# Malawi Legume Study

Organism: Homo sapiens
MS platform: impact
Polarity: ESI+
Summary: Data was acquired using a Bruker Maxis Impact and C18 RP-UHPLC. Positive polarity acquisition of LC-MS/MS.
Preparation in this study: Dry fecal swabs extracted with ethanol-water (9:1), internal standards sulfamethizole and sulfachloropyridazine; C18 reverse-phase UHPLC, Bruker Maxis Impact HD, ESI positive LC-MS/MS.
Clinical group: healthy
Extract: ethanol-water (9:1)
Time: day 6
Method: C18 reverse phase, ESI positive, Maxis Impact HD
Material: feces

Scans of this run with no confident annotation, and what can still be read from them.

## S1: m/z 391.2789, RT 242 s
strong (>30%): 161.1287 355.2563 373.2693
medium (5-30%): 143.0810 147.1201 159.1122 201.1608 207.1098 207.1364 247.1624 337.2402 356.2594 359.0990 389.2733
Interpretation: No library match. No confident formula. Neutral losses: H2O to 373.2693, 2 H2O to 355.2563.

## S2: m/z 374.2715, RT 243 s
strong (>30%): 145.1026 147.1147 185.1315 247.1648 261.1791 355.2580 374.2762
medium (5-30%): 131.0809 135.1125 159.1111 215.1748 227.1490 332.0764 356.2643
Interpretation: Tentative composition C23H36NO3+.

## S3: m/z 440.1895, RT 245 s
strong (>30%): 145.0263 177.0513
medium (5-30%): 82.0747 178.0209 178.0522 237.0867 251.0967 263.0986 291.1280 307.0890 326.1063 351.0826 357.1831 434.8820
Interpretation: Tentative composition C21H30NO9+. This scan alone may not settle the call. Some main peaks are unassigned, so the spectrum may be mixed.

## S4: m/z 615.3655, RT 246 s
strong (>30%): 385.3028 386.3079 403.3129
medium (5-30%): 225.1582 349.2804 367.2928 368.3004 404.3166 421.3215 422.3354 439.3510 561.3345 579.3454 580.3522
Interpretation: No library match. No confident formula. Neutral losses: 2 H2O to 579.3454, 3 H2O to 561.3345.

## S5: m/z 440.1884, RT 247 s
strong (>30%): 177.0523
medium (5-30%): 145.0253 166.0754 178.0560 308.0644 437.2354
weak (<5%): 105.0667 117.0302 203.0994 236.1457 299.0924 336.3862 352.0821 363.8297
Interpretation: Tentative composition C21H30NO9+. This scan alone may not settle the call. Some main peaks are unassigned, so the spectrum may be mixed.

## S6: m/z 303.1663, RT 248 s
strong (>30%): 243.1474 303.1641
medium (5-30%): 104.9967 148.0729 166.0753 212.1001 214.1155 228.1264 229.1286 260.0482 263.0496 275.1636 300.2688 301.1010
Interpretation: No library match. Candidate ion formulas, none certain: C12H23N4O5+ (score 0.10, explains 44%).

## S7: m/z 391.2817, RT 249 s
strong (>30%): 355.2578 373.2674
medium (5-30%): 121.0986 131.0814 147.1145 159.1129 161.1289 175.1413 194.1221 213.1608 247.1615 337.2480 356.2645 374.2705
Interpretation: Tentative composition C24H39O4+. This scan alone may not settle the call.

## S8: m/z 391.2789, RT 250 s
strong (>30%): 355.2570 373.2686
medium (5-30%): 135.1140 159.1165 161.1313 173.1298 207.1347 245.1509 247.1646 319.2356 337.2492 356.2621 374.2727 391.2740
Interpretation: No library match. Candidate ion formulas, none certain: C19H39N2O6+ (score 0.45, explains 77%). Neutral losses: H2O to 373.2686, 2 H2O to 355.2570, 3 H2O to 337.2492. Fragments with one fitting formula: 159.1165 C12H15+.

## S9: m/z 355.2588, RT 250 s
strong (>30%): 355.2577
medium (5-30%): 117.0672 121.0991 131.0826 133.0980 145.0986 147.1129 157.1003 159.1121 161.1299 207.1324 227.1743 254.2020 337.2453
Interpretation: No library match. No confident formula.

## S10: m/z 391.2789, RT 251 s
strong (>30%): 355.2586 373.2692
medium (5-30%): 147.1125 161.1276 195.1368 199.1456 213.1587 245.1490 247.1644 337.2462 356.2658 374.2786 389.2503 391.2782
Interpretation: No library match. Candidate ion formulas, none certain: C19H39N2O6+ (score 0.45, explains 77%). Neutral losses: H2O to 373.2692, 2 H2O to 355.2586, 3 H2O to 337.2462. Fragments with one fitting formula: 147.1125 C6H15N2O2+.

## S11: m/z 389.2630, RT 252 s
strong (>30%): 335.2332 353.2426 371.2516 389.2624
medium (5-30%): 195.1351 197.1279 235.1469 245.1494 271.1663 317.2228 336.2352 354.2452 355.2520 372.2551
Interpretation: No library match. Candidate ion formulas, none certain: C19H37N2O6+ (score 0.63, explains 61%). Top candidate: [M+H]+ of C19H36N2O6. If C19H37N2O6+: fragment formulas: 371.2516 C19H35N2O5+, 353.2426 C19H33N2O4+, 335.2332 C19H31N2O3+, 317.2228 C19H29N2O2+, 271.1663 C13H23N2O4+, 245.1494 C11H21N2O4+, 197.1279 C10H17N2O2+, 195.1351 C7H19N2O4+. Neutral losses: H2O to 371.2516, 2 H2O to 353.2426, 3 H2O to 335.2332.

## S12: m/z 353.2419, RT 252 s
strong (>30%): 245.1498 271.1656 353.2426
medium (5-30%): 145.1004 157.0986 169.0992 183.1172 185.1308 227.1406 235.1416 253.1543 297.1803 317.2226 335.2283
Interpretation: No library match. No confident formula. Neutral losses: 2 H2O to 317.2226, C4H8 to 297.1803.

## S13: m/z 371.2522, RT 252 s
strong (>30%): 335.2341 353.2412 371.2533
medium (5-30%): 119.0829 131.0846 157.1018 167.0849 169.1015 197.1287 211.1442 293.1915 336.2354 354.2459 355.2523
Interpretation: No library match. Candidate ion formulas, none certain: C19H35N2O5+ (score 0.62, explains 65%). Top candidate: [M+H]+ of C19H34N2O5. If C19H35N2O5+: peaks explained: 353.2412 C19H33N2O4+, 335.2341 C19H31N2O3+, 211.1442 C11H19N2O2+, 197.1287 C10H17N2O2+, 169.1015 C13H13+, 167.0849 C13H11+, 157.1018 C12H13+, 131.0846 C10H11+, 119.0829 C4H11N2O2+. Neutral losses: H2O to 353.2412.

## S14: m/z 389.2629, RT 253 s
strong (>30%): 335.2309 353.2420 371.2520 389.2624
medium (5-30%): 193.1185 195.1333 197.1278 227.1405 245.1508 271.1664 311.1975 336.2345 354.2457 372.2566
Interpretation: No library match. Candidate ion formulas, none certain: C19H37N2O6+ (score 0.44, explains 78%). Neutral losses: H2O to 371.2520, 2 H2O to 353.2420, 3 H2O to 335.2309.

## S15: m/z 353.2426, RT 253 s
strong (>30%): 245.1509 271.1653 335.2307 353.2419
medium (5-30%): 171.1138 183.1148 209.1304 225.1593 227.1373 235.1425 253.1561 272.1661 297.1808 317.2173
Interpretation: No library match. Candidate ion formulas, none certain: C19H33N2O4+ (score 0.88, explains 60%). Top candidate: [M+H]+ of C19H32N2O4. If C19H33N2O4+: assigned ions: 335.2307 C19H31N2O3+, 297.1808 C15H25N2O4+, 271.1653 C13H23N2O4+, 253.1561 C13H21N2O3+, 245.1509 C11H21N2O4+, 235.1425 C13H19N2O2+, 225.1593 C12H21N2O2+, 171.1138 C8H15N2O2+. Neutral losses: H2O to 335.2307, C4H8 to 297.1808.

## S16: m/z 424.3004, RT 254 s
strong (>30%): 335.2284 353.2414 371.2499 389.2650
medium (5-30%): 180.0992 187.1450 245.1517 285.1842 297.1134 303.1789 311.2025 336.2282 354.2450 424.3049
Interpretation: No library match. No confident formula. Neutral losses: H2O + NH3 to 389.2650.

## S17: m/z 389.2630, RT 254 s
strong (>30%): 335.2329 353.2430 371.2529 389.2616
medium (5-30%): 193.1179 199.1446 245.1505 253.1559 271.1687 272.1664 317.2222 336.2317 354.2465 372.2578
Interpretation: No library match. No confident formula. Neutral losses: H2O to 371.2529, 2 H2O to 353.2430, 3 H2O to 335.2329.

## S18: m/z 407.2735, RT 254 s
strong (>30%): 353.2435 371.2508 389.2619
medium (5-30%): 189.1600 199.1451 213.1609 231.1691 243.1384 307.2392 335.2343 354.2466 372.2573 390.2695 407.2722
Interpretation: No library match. No confident formula. Neutral losses: H2O to 389.2619, 2 H2O to 371.2508, 3 H2O to 353.2435.

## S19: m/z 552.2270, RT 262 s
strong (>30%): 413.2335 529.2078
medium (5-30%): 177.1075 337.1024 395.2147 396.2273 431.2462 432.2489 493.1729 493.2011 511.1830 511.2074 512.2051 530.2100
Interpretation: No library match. No confident formula.

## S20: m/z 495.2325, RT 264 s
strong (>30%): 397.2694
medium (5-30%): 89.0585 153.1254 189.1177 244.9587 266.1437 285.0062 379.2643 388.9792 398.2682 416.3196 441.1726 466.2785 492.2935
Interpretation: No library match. No confident formula. Fragments with one fitting formula: 89.0585 C4H9O2+.

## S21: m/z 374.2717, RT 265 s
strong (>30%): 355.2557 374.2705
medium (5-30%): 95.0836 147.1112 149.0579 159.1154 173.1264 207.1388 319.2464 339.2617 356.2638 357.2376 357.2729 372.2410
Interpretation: Tentative composition C23H36NO3+. This scan alone may not settle the call. Some main peaks are unassigned, so the spectrum may be mixed.

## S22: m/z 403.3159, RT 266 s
strong (>30%): 385.3046 [C21H41N2O4+ loss of H2O] 403.3143 [precursor]
medium (5-30%): 129.0906 [C7H13O2+] 145.1009 [C11H13+] 147.1139 [C6H15N2O2+] 159.1154 227.1756 [C12H23N2O2+ loss of C9H20O3] 228.1775 254.1986 255.2079 [C14H27N2O2+ loss of C7H16O3] 323.2725 349.2838 [C21H37N2O2+ loss of 3 H2O] 367.2975 [C21H39N2O3+ loss of 2 H2O] 386.3108
Interpretation: Tentative composition C21H43N2O5+. This scan alone may not settle the call. Estimated probability 0.71.

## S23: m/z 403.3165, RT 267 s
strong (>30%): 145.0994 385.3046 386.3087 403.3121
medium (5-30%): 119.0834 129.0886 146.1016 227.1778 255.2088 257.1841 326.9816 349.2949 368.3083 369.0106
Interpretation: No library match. No confident formula. Neutral losses: H2O to 385.3046.

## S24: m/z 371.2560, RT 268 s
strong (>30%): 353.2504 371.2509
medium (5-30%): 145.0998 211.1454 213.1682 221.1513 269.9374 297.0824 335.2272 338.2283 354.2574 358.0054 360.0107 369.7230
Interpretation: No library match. No confident formula.

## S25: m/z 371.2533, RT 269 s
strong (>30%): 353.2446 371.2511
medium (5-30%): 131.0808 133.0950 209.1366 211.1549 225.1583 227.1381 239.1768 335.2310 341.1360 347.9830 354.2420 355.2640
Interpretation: Tentative composition C19H35N2O5+. This scan alone may not settle the call.

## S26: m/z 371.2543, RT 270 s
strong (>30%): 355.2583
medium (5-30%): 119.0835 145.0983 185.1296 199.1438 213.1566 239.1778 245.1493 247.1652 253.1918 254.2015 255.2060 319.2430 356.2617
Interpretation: Tentative composition C19H35N2O5+. This scan alone may not settle the call.

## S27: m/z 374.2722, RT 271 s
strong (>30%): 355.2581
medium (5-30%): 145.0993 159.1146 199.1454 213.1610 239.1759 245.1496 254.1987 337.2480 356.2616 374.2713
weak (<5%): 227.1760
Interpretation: Tentative composition C23H36NO3+. This scan alone may not settle the call. Some main peaks are unassigned, so the spectrum may be mixed.

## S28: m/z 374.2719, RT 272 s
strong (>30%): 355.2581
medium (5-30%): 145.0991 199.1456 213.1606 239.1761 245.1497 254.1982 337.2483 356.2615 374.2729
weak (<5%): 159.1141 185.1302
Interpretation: Tentative composition C23H36NO3+. This scan alone may not settle the call. Some main peaks are unassigned, so the spectrum may be mixed.

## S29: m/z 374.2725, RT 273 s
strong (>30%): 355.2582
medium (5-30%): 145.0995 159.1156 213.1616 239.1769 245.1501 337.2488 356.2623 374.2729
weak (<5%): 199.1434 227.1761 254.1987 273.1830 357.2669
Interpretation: Tentative composition C23H36NO3+. This scan alone may not settle the call. Some main peaks are unassigned, so the spectrum may be mixed.
